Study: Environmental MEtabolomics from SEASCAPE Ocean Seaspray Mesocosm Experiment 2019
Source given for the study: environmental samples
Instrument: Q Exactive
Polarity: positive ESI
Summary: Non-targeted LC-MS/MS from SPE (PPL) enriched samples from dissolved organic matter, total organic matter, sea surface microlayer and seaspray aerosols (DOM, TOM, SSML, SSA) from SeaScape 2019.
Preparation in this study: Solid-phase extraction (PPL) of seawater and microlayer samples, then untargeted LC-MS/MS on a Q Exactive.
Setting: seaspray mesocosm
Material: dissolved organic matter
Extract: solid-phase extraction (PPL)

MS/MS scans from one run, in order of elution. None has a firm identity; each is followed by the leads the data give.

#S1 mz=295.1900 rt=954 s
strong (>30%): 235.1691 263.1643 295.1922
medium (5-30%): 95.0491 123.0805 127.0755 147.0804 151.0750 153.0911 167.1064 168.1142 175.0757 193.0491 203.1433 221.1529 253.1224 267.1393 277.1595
Neutral losses: CH4O to 263.1643, C2H4O2 to 235.1691. Candidate ion formulas, none certain: C17H27O4+ 0.81. If right, neutral C17H26O4, [M+H]+. Under C17H27O4+: fragments: 263.1643 C16H23O3+, 235.1691 C15H23O2+, 221.1529 C14H21O2+, 203.1433 C14H19O+, 167.1064 C10H15O2+, 153.0911 C9H13O2+, 151.0750 C9H11O2+, 147.0804 C10H11O+, 127.0755 C7H11O2+, 123.0805 C8H11O+, 95.0491 C6H7O+. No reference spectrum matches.

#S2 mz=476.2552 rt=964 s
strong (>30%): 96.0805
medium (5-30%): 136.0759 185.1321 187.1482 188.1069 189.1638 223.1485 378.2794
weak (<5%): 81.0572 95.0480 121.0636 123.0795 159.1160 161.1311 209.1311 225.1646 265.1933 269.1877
Small ions: 136.0759 C8H10NO+, 96.0805 C6H10N+. No confident formula. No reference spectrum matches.

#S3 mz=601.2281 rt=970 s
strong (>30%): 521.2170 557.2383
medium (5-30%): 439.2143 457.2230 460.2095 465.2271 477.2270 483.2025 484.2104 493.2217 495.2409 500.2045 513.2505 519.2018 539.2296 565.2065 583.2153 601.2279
C32H33N4O8+; most likely C32H32N4O8 as [M+H]+. No structure assigned.
Peak formulas, by exact mass: 601.2279 C32H33N4O8+ precursor; 565.2065 C32H29N4O6+ (2 H2O lost); 557.2383 C31H33N4O6+ (CO2 lost); 539.2296 C31H31N4O5+ (CH2O3 lost); 484.2104 C30H30NO5+; 483.2025 C28H27N4O4+; 457.2230 C27H29N4O3+; 439.2143 C29H29NO3+•

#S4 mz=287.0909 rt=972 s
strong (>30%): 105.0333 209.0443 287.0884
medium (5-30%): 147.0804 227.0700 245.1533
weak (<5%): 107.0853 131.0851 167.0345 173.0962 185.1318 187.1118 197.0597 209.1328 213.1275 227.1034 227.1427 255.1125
Neutral losses: C6H6 to 209.0443. Candidate ion formulas, none certain: C16H15O5+ 0.87. If right, neutral C16H14O5, [M+H]+. Under C16H15O5+: fragments: 227.0700 C14H11O3+, 209.0443 C10H9O5+, 197.0597 C13H9O2+, 147.0804 C10H11O+, 105.0333 C7H5O+. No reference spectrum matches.

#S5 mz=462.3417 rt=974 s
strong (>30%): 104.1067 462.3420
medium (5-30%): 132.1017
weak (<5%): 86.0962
[M+H]+ of C24H47NO7; a weak lead is LDGCC 14:0, CCCCCCCCCCCCCC(=O)OCC(O)COC(OCC[N+](C)(C)C)C(=O)[O-] or something close to it.
Peak formulas, by exact mass: 462.3420 C24H48NO7+ precursor; 132.1017 C6H14NO2+; 104.1067 C5H14NO+; 86.0962 C5H12N+
Ranked candidates for C24H47NO7 [M+H]+: 0.63 LDGCC 14:0, CCCCCCCCCCCCCC(=O)OCC(O)COC(OCC[N+](C)(C)C)C(=O)[O-]; 0.37 something else

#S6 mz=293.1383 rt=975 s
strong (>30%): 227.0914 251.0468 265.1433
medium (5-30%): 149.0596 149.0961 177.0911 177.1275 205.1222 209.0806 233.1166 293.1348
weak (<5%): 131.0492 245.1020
Best ion formula, uncertain: C16H21O5+.
Peak formulas, by exact mass: 293.1348 C16H21O5+ precursor; 265.1433 C15H21O4+ (CO lost); 233.1166 C14H17O3+ (C2H4O2 lost); 227.0914 C11H15O5+ (C5H6 lost); 209.0806 C11H13O4+ (C5H8O lost); 205.1222 C13H17O2+ (C3H4O3 lost); 177.1275 C12H17O+; 177.0911 C11H13O2+; 149.0961 C10H13O+; 149.0596 C9H9O2+

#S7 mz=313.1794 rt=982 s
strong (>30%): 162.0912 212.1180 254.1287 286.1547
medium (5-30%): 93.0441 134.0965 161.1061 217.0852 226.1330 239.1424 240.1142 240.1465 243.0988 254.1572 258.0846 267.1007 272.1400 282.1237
The ion is C20H25O3+. This scan alone may not settle the call.

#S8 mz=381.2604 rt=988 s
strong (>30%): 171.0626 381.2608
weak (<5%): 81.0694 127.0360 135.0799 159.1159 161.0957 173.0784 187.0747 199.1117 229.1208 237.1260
Best ion formula, uncertain: C20H38NaO5+.
Peak formulas, by exact mass: 381.2608 C20H38NaO5+ precursor; 173.0784 C6H14NaO4+; 171.0626 C6H12NaO4+

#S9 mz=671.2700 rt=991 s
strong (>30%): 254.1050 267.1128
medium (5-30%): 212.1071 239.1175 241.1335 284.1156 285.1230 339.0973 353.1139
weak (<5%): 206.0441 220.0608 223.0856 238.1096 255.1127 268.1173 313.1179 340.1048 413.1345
Best ion formula, uncertain: C36H39N4O9+.
Peak formulas, by exact mass: 413.1345 C21H21N2O7+; 339.0973 C18H15N2O5+; 285.1230 C16H17N2O3+; 284.1156 C16H16N2O3+•; 267.1128 C16H15N2O2+; 255.1127 C15H15N2O2+; 254.1050 C15H14N2O2+•; 241.1335 C15H17N2O+; 239.1175 C15H15N2O+; 212.1071 C14H14NO+

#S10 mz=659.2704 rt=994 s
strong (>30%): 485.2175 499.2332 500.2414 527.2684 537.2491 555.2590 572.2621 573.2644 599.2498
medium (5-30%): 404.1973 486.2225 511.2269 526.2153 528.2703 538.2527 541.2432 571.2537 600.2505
C35H39N4O9+; most likely C35H38N4O9 as [M+H]+. No structure assigned.
Peak formulas, by exact mass: 599.2498 C33H35N4O7+ (C2H4O2 lost); 571.2537 C32H35N4O6+ (C3H4O3 lost); 537.2491 C32H33N4O4+; 500.2414 C31H34NO5+

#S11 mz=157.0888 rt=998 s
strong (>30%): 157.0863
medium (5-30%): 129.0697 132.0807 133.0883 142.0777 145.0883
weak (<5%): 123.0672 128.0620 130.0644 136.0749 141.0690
Small ions: 130.0644 C9H8N+, 129.0697 C10H9+. No confident formula. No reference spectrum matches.

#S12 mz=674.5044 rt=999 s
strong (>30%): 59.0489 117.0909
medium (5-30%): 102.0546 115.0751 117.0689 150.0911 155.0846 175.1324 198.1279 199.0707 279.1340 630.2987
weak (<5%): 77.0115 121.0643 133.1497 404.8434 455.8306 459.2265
[M+NH4]+ of C33H68O12, probably PPG (11), CC(O)COC(C)COC(C)COC(C)COC(C)COC(C)COC(C)COC(C)COC(C)COC(C)COC(C)CO. Class: Organooxygen compounds.
Peak formulas, by exact mass: 198.1279 C14H16N+; 175.1324 C9H19O3+; 155.0846 C12H11+; 150.0911 C9H12NO+; 121.0643 C8H9O+; 117.0909 C6H13O2+; 117.0689 C9H9+; 115.0751 C6H11O2+; 59.0489 C3H7O+
Ranked candidates for C33H68O12 [M+NH4]+: 0.83 PPG (11), CC(O)COC(C)COC(C)COC(C)COC(C)COC(C)COC(C)COC(C)COC(C)COC(C)COC(C)CO; 0.17 something else

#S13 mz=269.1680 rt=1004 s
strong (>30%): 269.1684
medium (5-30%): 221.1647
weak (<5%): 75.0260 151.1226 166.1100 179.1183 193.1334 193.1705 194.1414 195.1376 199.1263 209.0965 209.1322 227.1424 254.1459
Best ion formula, uncertain: C14H25N2OS+.
Peak formulas, by exact mass: 269.1684 C14H25N2OS+ precursor; 221.1647 C13H21N2O+ (CH4S lost); 199.1263 C10H19N2S+ (C4H6O lost); 193.1705 C12H21N2+ (C2H4OS lost); 193.1334 C11H17N2O+ (C3H8S lost); 151.1226 C9H15N2+; 75.0260 C3H7S+

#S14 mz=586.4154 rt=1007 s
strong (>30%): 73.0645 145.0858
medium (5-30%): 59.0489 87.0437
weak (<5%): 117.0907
C28H60NO11+; most likely C28H56O11 as [M+NH4]+. No structure assigned.
Peak formulas, by exact mass: 145.0858 C7H13O3+; 87.0437 C4H7O2+; 73.0645 C4H9O+; 59.0489 C3H7O+

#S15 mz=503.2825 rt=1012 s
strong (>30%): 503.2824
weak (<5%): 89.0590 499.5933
C23H44NaO10+; most likely C23H44O10 as [M+Na]+. No structure assigned. Another ion of the same compound would help confirm this.
Peak formulas, by exact mass: 503.2824 C23H44NaO10+ precursor; 89.0590 C4H9O2+

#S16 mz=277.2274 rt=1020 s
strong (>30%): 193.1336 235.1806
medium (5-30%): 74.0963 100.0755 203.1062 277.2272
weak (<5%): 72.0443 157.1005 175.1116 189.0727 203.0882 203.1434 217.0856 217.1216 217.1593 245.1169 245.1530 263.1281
Tentatively 3-[2,6-di(propan-2-yl)phenyl]-1,1-diethylurea, CCN(CC)C(=O)Nc1c(C(C)C)cccc1C(C)C (C17H28N2O, [M+H]+). Class: Benzene and substituted derivatives.
Peak formulas, by exact mass: 277.2272 C17H29N2O+ precursor; 235.1806 C14H23N2O+ (C3H6 lost); 193.1336 C11H17N2O+ (C6H12 lost); 100.0755 C5H10NO+; 74.0963 C4H12N+
Ranked candidates for C17H28N2O [M+H]+: 0.64 3-[2,6-di(propan-2-yl)phenyl]-1,1-diethylurea, CCN(CC)C(=O)Nc1c(C(C)C)cccc1C(C)C; 0.36 something else

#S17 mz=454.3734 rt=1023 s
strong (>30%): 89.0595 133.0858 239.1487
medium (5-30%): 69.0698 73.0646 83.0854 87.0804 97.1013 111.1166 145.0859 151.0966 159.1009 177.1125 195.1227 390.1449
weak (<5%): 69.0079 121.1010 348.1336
[M+NH4]+ of C23H48O7; a weak lead is CCCCCCCCCCCOCCOCCOCCOCCOCCOCCO or something close to it.
Peak formulas, by exact mass: 239.1487 C10H23O6+; 195.1227 C8H19O5+; 177.1125 C8H17O4+; 159.1009 C8H15O3+; 151.0966 C6H15O4+; 145.0859 C7H13O3+; 133.0858 C6H13O3+; 121.1010 C9H13+; 111.1166 C8H15+; 97.1013 C7H13+; 89.0595 C4H9O2+; 87.0804 C5H11O+; 83.0854 C6H11+; 73.0646 C4H9O+; 69.0698 C5H9+

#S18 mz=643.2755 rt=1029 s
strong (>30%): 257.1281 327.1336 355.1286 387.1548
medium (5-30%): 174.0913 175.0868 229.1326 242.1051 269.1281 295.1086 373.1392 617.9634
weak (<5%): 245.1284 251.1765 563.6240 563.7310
Best ion formula, uncertain: C35H39N4O8+.
Peak formulas, by exact mass: 387.1548 C20H23N2O6+; 373.1392 C19H21N2O6+; 355.1286 C19H19N2O5+; 327.1336 C18H19N2O4+; 269.1281 C16H17N2O2+; 257.1281 C15H17N2O2+; 245.1284 C14H17N2O2+; 229.1326 C14H17N2O+; 175.0868 C10H11N2O+; 174.0913 C11H12NO+

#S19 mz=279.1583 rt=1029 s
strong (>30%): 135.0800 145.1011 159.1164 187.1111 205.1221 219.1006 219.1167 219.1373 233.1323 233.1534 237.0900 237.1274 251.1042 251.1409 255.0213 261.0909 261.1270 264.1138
The ion is C16H23O4+. This scan alone may not settle the call.

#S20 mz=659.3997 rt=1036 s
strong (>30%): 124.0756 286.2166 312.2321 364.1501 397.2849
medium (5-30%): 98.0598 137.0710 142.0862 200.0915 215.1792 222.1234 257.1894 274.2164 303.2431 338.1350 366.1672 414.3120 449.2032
Small ions: 142.0862 C7H12NO2+, 137.0710 C7H9N2O+, 124.0756 C7H10NO+, 98.0598 C5H8NO+. No confident formula. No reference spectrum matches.

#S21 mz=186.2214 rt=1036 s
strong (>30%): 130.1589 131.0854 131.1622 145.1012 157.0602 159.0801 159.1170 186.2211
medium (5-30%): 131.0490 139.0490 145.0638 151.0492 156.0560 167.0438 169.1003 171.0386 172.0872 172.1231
The ion is C12H28N+. Some main peaks are unassigned, so the spectrum may be mixed.

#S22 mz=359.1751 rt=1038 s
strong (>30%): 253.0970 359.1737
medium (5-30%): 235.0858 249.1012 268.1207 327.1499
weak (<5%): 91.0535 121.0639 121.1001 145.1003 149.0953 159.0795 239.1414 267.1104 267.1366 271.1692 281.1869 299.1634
C23H23N2O2+; most likely C23H22N2O2 as [M+H]+. No structure assigned.
Peak formulas, by exact mass: 359.1737 C23H23N2O2+ precursor; 268.1207 C16H16N2O2+•; 267.1366 C18H19O2+ (C5H4N2 lost); 253.0970 C15H13N2O2+; 249.1012 C16H13N2O+; 235.0858 C15H11N2O+

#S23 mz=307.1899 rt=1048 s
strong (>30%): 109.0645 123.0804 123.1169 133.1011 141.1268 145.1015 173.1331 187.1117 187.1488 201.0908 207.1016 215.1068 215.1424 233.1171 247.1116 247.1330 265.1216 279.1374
C18H27O4+; most likely C18H26O4 as [M+H]+. No structure assigned.
Peak formulas, by exact mass: 247.1330 C15H19O3+ (C3H8O lost); 233.1171 C14H17O3+ (C4H10O lost); 215.1424 C15H19O+ (C3H8O3 lost); 207.1016 C12H15O3+; 187.1117 C13H15O+; 173.1331 C13H17+; 145.1015 C11H13+; 141.1268 C9H17O+; 133.1011 C10H13+; 123.1169 C9H15+; 123.0804 C8H11O+; 109.0645 C7H9O+

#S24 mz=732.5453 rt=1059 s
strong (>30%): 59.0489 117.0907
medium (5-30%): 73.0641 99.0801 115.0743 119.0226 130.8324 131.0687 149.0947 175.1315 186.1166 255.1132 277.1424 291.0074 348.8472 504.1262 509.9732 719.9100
[M+NH4]+ of C36H74O13, probably PPG (12), CC(O)COC(C)COC(C)COC(C)COC(C)COC(C)COC(C)COC(C)COC(C)COC(C)COC(C)COC(C)CO. This scan alone may not settle the call.
Peak formulas, by exact mass: 277.1424 C16H21O4+; 117.0907 C6H13O2+; 115.0743 C6H11O2+; 99.0801 C6H11O+; 73.0641 C4H9O+; 59.0489 C3H7O+
Ranked candidates for C36H74O13 [M+NH4]+: 0.78 PPG (12), CC(O)COC(C)COC(C)COC(C)COC(C)COC(C)COC(C)COC(C)COC(C)COC(C)COC(C)COC(C)CO; 0.22 something else

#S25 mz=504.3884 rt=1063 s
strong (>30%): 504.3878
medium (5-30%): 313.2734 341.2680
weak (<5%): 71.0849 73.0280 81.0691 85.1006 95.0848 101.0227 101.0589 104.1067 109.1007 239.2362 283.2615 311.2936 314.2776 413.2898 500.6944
Candidate ion formulas, none certain: C27H54NO7+ 0.56. Under C27H54NO7+: peaks explained: 341.2680 C20H37O4+, 313.2734 C19H37O3+, 311.2936 C20H39O2+, 239.2362 C16H31O+, 109.1007 C8H13+, 101.0589 C5H9O2+, 101.0227 C4H5O3+, 95.0848 C7H11+, 85.1006 C6H13+, 81.0691 C6H9+, 73.0280 C3H5O2+, 71.0849 C5H11+. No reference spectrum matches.
